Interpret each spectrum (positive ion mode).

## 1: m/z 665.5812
187.1107;15.47 "C13H15O+"
189.1608;21.47
211.0979;13.66
237.2392;11.51
243.0895;11.60
245.1585;13.66
286.1059;13.40
333.2888;48.63 "C21H37N2O+"
334.2933;14.43
351.3030;68.65 "C26H39+"
352.2861;65.62 "C24H36N2+•"
353.2856;21.74
369.3115;100.00 "C21H41N2O3+"
370.3087;17.61
387.3194;36.94
393.3627;14.34
397.3466;9.88
405.3546;11.08
411.3624;35.23
415.2418;11.43
423.3578;13.92 "C25H47N2O3+"
437.3369;17.87 "C25H45N2O4+"
494.2484;10.22
617.4291;10.91
621.4077;14.69
662.4484;14.78
663.4170;41.41
665.5812;27.22 "C40H77N2O5+ (precursor)"
Assignment: Ion formula probably C40H77N2O5+. Estimated probability 0.65. It comes off at 506 s.

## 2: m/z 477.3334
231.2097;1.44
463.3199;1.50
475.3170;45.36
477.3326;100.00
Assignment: Ion formula probably C30H46NaO3+. It comes off at 508 s.

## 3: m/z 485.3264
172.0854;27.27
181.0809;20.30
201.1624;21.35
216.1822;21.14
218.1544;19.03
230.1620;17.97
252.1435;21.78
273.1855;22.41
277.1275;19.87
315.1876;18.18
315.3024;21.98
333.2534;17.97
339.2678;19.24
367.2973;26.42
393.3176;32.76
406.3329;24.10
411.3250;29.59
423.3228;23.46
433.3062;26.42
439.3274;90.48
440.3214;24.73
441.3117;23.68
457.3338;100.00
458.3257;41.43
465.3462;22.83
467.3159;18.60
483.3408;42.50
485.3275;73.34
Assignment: Ion formula probably C30H45O5+. It comes off at 511 s.

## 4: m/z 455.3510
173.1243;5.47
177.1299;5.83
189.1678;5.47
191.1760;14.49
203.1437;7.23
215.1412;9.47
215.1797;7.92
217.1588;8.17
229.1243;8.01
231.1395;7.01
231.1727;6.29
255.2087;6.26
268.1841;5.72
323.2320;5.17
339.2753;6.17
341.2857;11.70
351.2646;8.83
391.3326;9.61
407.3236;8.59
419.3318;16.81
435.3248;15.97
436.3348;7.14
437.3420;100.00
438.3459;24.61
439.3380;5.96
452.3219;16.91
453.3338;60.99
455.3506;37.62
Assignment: C30H47O3+; most likely C30H46O3 as [M+H]+. No structure assigned. It comes off at 507 s.

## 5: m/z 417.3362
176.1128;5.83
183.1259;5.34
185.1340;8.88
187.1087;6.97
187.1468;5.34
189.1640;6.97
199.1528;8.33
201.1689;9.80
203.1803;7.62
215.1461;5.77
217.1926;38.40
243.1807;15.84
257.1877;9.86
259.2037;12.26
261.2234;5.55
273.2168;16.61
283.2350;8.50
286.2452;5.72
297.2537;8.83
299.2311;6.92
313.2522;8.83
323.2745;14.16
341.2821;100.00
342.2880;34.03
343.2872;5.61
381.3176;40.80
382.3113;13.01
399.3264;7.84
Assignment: Composition C27H45O3+; not identified further. It comes off at 506 s.

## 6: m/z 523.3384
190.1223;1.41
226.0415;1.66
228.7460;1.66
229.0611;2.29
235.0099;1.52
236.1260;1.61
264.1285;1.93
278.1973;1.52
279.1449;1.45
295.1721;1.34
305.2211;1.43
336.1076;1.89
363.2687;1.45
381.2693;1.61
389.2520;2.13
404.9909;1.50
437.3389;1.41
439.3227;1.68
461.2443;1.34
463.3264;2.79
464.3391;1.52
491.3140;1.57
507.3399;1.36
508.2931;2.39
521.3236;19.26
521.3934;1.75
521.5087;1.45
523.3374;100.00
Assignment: Ion formula probably C31H48NaO5+. It comes off at 510 s.

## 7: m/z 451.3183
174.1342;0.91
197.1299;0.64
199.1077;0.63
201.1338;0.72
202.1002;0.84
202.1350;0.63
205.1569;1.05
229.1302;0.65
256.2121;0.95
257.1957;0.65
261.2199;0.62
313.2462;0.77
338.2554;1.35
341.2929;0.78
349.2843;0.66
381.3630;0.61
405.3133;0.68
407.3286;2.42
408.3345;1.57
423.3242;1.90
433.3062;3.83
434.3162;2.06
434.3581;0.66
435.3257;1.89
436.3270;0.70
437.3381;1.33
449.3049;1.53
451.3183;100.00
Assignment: Precursor loses CO to 423.3242, CO2 to 407.3286, CH2O2 to 405.3133. No formula scored well. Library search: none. It comes off at 508 s.

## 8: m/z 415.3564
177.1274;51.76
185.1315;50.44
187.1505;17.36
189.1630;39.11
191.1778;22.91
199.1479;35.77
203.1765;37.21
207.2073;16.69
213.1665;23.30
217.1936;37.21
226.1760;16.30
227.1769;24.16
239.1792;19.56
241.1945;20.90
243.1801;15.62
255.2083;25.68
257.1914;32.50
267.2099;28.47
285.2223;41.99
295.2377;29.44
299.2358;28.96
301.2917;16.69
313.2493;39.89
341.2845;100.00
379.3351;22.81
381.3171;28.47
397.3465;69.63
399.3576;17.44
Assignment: Composition C28H47O2+; not identified further. It comes off at 507 s.

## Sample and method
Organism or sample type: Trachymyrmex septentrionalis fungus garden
Instrument: maXis
Material: fungus garden
Method: C18 reversed phase, ESI, maXis Q-TOF
Extract: dichloromethane/methanol
Title: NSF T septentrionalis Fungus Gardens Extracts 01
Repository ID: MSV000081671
